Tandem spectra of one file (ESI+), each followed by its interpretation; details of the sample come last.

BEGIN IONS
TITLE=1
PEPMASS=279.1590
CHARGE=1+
146.0635 18
149.0233 100 C8H5O3+ (loss of C8H18O)
END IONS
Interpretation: Ion C16H23O4+, likely [M+H]+ of C16H22O4; structure open. Likely class: Benzene and substituted derivatives. Confidence 0.72. Eluted at 2.9 min.
Possible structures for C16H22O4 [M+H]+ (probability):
Dibutyl phthalate, CCCCOC(=O)c1ccccc1C(=O)OCCCC 0.27
Diisobutyl phthalate, CC(C)COC(=O)c1ccccc1C(=O)OCC(C)C 0.04
Octyl hydrogen phthalate, CCCCCCCCOC(=O)c1ccccc1C(=O)O 0.04
other 0.65

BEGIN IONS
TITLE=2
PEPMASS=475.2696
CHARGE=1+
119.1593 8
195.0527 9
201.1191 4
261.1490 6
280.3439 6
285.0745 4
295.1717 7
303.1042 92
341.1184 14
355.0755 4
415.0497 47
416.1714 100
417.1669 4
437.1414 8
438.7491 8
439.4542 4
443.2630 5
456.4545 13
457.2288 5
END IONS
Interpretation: Best ion formula, uncertain: C28H35N4O3+. A better scan would help confirm this. Much of the strong signal is not assigned to this ion. Eluted at 3.9 min.

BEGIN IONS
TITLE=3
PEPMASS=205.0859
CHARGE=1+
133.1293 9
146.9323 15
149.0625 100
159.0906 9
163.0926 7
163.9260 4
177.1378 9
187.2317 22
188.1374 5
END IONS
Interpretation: Best ion formula, uncertain: C12H13O3+. A better scan would help confirm this. Much of the strong signal is not assigned to this ion. Eluted at 3.2 min.

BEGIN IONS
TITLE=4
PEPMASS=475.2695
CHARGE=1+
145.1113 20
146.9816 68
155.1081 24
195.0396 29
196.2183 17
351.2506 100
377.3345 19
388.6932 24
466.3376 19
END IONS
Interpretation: Best ion formula, uncertain: C28H35N4O3+. A better scan would help confirm this. Eluted at 3.6 min.

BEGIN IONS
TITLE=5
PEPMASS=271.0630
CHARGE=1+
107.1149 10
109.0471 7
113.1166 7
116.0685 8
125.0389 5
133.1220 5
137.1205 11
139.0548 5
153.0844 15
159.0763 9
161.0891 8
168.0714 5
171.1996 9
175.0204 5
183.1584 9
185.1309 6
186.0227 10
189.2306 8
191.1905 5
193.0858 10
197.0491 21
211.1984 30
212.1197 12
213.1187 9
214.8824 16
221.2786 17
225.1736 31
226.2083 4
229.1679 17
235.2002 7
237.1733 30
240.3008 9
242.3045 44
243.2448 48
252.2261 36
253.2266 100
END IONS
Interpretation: By mass alone: 139.0548 C11H7+. Eluted at 3.6 min.

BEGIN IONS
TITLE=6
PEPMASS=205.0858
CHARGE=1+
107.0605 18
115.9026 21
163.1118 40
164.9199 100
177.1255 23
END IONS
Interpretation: Best ion formula, uncertain: C12H13O3+. A better scan would help confirm this. Eluted at 3.6 min.

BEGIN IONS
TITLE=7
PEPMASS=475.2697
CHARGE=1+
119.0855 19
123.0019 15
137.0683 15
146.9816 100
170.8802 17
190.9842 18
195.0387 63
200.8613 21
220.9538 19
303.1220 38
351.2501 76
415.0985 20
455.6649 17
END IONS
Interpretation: Best ion formula, uncertain: C28H35N4O3+. A better scan would help confirm this. Eluted at 3.5 min.

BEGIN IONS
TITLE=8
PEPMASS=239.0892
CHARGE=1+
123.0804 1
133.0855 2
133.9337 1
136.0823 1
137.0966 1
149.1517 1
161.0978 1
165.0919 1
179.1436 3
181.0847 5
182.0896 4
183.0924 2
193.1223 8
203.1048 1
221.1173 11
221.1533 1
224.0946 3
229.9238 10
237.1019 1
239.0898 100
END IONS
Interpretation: By mass alone: 137.0966 C9H13O+, 123.0804 C8H11O+. Eluted at 2.9 min.

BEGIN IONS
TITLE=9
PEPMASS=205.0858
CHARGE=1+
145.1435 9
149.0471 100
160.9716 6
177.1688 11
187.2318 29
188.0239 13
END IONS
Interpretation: Best ion formula, uncertain: C12H13O3+. A better scan would help confirm this. Much of the strong signal is not assigned to this ion. Eluted at 3.4 min.

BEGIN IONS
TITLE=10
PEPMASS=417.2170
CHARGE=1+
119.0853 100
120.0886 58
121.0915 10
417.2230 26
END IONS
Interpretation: By mass alone: 119.0853 C9H11+. Ranked ion formulas (unconfirmed): C26H29N2O3+ 0.32. Eluted at 3.9 min.

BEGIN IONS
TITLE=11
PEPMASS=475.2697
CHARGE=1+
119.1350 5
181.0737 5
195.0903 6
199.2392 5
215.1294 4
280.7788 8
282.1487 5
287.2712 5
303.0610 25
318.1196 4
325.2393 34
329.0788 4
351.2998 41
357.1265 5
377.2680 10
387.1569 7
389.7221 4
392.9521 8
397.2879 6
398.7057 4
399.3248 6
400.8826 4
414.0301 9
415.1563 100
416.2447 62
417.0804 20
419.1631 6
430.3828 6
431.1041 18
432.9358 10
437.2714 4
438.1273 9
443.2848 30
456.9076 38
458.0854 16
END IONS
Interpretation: Best ion formula, uncertain: C28H35N4O3+. A better scan would help confirm this. Eluted at 3.5 min.

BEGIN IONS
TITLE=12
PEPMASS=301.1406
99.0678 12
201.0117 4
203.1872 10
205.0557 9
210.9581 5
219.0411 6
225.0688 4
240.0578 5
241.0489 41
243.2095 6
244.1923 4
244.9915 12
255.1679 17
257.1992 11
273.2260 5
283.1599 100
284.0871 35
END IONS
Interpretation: Composition C16H22NaO4+; not identified further. This ion alone may not settle the call. Eluted at 3.1 min.

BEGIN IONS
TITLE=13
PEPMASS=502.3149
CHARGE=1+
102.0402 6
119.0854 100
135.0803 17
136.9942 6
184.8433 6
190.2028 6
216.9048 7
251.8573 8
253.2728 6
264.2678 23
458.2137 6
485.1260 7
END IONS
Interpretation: By mass alone: 135.0803 C9H11O+, 119.0854 C9H11+. Eluted at 3.9 min.

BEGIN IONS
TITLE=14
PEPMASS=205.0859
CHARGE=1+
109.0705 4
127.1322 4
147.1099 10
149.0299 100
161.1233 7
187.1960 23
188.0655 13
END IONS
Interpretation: Best ion formula, uncertain: C12H13O3+. A better scan would help confirm this. Much of the strong signal is not assigned to this ion. Eluted at 3.0 min.

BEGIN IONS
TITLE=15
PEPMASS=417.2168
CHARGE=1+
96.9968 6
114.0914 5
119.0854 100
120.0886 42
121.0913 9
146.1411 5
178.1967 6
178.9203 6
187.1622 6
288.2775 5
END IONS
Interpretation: By mass alone: 119.0854 C9H11+. Ranked ion formulas (unconfirmed): C26H29N2O3+ 0.25. Eluted at 3.7 min.

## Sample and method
Organism or sample type: Homo sapiens
Extract: modified Folch chloroform/methanol
Material: plasma
Method: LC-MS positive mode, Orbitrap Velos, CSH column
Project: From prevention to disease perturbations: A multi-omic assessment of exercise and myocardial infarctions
